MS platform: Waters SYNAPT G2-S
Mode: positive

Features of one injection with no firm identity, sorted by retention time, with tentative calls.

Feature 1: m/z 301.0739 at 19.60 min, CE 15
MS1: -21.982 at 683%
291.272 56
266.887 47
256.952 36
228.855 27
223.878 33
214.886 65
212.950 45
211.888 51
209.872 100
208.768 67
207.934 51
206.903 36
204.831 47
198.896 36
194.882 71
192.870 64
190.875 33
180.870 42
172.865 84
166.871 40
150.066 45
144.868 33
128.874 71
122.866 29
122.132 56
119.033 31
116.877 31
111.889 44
Ion formula probably C18H15NaOP+. This ion alone may not settle the call. Much of the strong signal is not assigned to this ion.

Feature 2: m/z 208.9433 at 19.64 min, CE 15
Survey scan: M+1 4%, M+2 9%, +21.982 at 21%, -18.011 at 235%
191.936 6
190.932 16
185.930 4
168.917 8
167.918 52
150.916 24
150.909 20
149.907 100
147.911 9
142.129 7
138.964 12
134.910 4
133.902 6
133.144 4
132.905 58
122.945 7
Reads as inorganic or metal-containing ion. Estimated probability 0.80.

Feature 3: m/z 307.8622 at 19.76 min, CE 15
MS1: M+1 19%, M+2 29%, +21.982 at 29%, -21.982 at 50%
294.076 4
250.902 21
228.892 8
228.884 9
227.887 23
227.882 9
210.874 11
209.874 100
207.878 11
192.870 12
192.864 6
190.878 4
Reads as inorganic or metal-containing ion. Estimated probability 0.80.

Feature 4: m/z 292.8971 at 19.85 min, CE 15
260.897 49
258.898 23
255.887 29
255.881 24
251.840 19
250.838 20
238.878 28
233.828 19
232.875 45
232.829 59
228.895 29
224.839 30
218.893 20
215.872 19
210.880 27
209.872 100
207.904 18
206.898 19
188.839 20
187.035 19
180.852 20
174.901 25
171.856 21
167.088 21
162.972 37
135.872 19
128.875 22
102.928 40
Not annotated. The spectrum may be mixed.

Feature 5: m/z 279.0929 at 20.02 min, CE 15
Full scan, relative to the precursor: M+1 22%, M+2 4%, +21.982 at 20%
279.094 53 C18H16OP+ precursor
202.051 13
201.047 100 C12H10OP+ (*P(=O)(c1ccccc1)c1ccccc1)
183.037 7
173.053 13
171.035 5
154.080 5
Likely Triphenylphosphine oxide, O=P(c1ccccc1)(c1ccccc1)c1ccccc1 (C18H15OP, [M+H]+). This scan alone may not settle the call. Estimated probability 0.88.
Ranked candidates for C18H15OP [M+H]+: Triphenylphosphine oxide, O=P(c1ccccc1)(c1ccccc1)c1ccccc1: 88%; something else: 12%

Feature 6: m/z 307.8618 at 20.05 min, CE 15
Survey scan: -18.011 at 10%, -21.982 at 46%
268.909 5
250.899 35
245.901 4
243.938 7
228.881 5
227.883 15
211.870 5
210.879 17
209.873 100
Reads as inorganic or metal-containing ion. Estimated probability 0.80.

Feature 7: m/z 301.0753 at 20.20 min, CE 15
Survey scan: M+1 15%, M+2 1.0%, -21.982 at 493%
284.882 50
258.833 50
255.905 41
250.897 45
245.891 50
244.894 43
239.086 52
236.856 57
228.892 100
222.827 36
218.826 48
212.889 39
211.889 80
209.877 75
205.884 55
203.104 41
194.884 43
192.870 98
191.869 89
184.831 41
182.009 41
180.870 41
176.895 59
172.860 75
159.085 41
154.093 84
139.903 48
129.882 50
The ion is C18H15NaOP+. This ion alone may not settle the call. Much of the strong signal is not assigned to this ion.

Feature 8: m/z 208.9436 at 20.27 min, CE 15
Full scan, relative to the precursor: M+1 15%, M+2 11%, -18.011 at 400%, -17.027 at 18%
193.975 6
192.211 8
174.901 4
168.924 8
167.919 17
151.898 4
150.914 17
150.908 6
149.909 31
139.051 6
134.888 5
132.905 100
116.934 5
Reads as inorganic or metal-containing ion. Estimated probability 0.80.

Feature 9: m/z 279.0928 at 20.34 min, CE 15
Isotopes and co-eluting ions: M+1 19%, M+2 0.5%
279.095 22 C18H16OP+ precursor
279.089 18
202.052 11
201.047 100 C12H10OP+ loss of C6H6
183.035 5
173.050 7
171.035 7
153.072 5
[M+H]+ of C18H15OP; best candidate, uncertain: Triphenylphosphine oxide, O=P(c1ccccc1)(c1ccccc1)c1ccccc1. Class: Benzene and substituted derivatives. This scan alone may not settle the call. Estimated probability 0.52.
Ranked candidates for C18H15OP [M+H]+: Triphenylphosphine oxide, O=P(c1ccccc1)(c1ccccc1)c1ccccc1: 52%; something else: 48%

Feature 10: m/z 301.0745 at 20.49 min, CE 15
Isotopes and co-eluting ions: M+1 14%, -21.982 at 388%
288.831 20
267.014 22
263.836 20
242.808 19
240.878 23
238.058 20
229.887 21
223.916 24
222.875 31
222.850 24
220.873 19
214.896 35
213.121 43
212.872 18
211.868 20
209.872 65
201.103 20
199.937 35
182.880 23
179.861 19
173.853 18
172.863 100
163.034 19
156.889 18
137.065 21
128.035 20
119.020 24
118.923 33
The ion is C18H15NaOP+. This ion alone may not settle the call. Much of the strong signal is not assigned to this ion.

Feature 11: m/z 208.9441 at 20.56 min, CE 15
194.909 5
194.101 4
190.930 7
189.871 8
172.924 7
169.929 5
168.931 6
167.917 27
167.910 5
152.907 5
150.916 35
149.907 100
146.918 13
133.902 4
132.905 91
Reads as inorganic or metal-containing ion. Estimated probability 0.80. The spectrum may be mixed.

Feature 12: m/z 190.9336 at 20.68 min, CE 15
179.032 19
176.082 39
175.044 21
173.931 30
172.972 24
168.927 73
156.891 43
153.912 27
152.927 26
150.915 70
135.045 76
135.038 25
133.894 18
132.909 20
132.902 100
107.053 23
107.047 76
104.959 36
Reads as inorganic or metal-containing ion. This scan alone may not settle the call. Estimated probability 0.78.

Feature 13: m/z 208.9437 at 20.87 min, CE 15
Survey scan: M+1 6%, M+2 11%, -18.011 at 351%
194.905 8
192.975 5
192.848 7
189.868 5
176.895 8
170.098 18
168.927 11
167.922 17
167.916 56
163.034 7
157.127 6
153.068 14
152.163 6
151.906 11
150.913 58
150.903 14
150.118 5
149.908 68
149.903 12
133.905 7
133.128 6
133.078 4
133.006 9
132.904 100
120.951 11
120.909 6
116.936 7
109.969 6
Reads as inorganic or metal-containing ion. This scan alone may not settle the call. Estimated probability 0.78.

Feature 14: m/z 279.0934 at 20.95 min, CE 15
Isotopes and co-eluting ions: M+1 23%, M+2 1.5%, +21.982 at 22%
279.092 34 C18H16OP+ precursor
202.050 17
201.047 100 C12H10OP+ loss of C6H6
183.039 4
173.052 17
172.868 6
171.035 12
134.942 5
128.061 6
[M+H]+ of C18H15OP; best candidate, uncertain: Triphenylphosphine oxide, O=P(c1ccccc1)(c1ccccc1)c1ccccc1. This scan alone may not settle the call. Estimated probability 0.67.
Ranked candidates for C18H15OP [M+H]+: Triphenylphosphine oxide, O=P(c1ccccc1)(c1ccccc1)c1ccccc1: 67%; something else: 33%

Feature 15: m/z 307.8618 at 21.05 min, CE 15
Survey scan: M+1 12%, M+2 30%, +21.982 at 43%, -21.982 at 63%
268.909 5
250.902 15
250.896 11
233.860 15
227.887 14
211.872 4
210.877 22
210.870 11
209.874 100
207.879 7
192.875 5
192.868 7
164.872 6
Reads as inorganic or metal-containing ion. Estimated probability 0.80.

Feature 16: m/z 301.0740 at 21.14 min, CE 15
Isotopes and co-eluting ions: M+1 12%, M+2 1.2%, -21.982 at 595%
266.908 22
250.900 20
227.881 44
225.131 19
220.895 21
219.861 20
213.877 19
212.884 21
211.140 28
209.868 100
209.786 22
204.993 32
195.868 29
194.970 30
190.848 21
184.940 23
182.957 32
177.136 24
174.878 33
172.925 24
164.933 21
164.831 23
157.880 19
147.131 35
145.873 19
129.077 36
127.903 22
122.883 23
Ion formula probably C18H15NaOP+. This ion alone may not settle the call. Much of the strong signal is not assigned to this ion.

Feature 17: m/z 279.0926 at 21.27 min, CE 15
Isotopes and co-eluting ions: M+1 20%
279.092 28 C18H16OP+ precursor
202.048 9
201.046 100 C12H10OP+ loss of C6H6
174.154 4
173.051 8
172.038 4
171.037 6
[M+H]+ of C18H15OP; best candidate, uncertain: Triphenylphosphine oxide, O=P(c1ccccc1)(c1ccccc1)c1ccccc1. Class: Benzene and substituted derivatives. This scan alone may not settle the call. Estimated probability 0.58.
Ranked candidates for C18H15OP [M+H]+: Triphenylphosphine oxide, O=P(c1ccccc1)(c1ccccc1)c1ccccc1: 58%; something else: 42%

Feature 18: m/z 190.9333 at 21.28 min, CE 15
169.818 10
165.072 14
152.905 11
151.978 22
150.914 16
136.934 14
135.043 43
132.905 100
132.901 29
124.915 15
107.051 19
Reads as inorganic or metal-containing ion. Estimated probability 0.80.

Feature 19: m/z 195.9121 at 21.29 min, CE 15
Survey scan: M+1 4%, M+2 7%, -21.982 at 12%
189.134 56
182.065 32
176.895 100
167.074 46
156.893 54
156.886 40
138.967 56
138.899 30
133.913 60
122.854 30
Ion formula probably C6HCl2KN+. This scan alone may not settle the call. Much of the strong signal is not assigned to this ion.
